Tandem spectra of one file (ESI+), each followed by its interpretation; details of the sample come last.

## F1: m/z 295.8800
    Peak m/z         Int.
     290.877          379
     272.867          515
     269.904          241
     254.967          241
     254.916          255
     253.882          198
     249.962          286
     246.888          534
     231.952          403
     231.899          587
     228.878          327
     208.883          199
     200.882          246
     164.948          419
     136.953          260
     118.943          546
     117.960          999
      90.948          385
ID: Reads as inorganic or metal-containing ion. RT = 11.9 min

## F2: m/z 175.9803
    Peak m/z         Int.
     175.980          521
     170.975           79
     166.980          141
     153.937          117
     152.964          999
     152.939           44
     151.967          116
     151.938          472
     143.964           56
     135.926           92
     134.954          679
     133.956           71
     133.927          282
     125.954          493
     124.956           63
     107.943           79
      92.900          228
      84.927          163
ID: Reads as inorganic or metal-containing ion. RT = 11.9 min

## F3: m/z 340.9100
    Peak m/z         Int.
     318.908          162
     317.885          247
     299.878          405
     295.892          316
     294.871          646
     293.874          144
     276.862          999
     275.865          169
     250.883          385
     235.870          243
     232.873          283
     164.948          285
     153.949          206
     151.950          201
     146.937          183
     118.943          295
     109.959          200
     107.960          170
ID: Reads as inorganic or metal-containing ion. RT = 11.9 min

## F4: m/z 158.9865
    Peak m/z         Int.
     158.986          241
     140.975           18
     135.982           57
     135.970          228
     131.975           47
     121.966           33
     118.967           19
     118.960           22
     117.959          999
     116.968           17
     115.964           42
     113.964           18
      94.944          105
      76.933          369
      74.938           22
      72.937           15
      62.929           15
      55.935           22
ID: Reads as inorganic or metal-containing ion. RT = 11.9 min

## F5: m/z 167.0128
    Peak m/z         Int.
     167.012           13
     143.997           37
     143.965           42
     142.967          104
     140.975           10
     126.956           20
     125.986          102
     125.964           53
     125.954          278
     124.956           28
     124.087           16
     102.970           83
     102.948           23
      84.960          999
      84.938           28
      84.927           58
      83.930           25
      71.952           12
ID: Reads as inorganic or metal-containing ion. RT = 11.9 min

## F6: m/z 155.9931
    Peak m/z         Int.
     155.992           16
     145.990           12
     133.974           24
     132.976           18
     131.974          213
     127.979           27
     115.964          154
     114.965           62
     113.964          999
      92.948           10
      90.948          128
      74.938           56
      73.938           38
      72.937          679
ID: Reads as inorganic or metal-containing ion. RT = 11.9 min

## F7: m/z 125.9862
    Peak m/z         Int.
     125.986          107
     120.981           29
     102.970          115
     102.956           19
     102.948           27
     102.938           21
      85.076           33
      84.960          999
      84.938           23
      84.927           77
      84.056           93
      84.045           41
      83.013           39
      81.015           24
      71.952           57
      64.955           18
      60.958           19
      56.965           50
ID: Probably not a sample metabolite as such: calcium adduct ion, CaC3H4NO2+. RT = 11.9 min

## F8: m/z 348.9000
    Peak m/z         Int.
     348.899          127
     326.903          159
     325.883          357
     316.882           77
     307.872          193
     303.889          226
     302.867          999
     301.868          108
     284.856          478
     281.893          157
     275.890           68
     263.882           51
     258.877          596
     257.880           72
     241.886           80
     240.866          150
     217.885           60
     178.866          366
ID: Reads as inorganic or metal-containing ion. RT = 11.9 min

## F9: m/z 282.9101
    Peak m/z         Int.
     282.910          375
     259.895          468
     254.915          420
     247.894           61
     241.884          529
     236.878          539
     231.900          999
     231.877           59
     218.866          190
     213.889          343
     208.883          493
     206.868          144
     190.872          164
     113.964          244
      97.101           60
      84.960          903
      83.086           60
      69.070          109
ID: Reads as inorganic or metal-containing ion. RT = 11.9 min

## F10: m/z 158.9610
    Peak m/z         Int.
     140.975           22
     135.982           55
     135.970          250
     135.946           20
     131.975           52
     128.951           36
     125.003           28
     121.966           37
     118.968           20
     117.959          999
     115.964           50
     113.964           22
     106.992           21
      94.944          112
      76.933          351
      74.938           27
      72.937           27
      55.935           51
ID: Reads as inorganic or metal-containing ion. RT = 11.9 min

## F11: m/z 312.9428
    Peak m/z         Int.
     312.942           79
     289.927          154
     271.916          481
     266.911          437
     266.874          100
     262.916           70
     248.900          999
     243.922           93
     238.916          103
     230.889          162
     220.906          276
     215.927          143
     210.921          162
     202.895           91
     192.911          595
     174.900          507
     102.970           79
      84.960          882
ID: Reads as inorganic or metal-containing ion. RT = 11.9 min

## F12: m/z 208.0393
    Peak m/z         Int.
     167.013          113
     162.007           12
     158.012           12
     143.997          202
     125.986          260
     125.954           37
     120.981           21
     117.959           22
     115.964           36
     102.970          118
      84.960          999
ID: Probably not a sample metabolite as such: calcium adduct ion, CaC7H10N3O2+. RT = 11.9 min

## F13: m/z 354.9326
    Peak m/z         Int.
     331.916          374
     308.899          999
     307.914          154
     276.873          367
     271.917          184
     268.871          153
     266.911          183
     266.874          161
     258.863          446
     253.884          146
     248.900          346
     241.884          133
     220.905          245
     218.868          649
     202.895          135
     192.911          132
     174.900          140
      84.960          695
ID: Reads as inorganic or metal-containing ion. RT = 11.9 min

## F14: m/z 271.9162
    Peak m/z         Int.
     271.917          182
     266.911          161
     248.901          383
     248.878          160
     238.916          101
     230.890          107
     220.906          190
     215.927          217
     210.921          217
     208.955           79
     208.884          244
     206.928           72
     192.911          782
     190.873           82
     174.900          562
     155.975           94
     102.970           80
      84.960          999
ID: Reads as inorganic or metal-containing ion. RT = 11.9 min

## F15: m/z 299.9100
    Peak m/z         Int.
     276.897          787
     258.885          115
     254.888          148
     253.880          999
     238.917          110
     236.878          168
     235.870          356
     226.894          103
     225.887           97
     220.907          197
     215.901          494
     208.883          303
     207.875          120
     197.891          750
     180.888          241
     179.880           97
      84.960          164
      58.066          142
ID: Reads as inorganic or metal-containing ion. RT = 11.9 min

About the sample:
Organism: Mus musculus
MS platform: Q Exactive
Strain: C57BL/6N
Treatment: sleep deprivation
Extract: methanol-water (4:1)
Material: serum
Method: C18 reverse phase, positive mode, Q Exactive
Title: ONR Primary - plasma
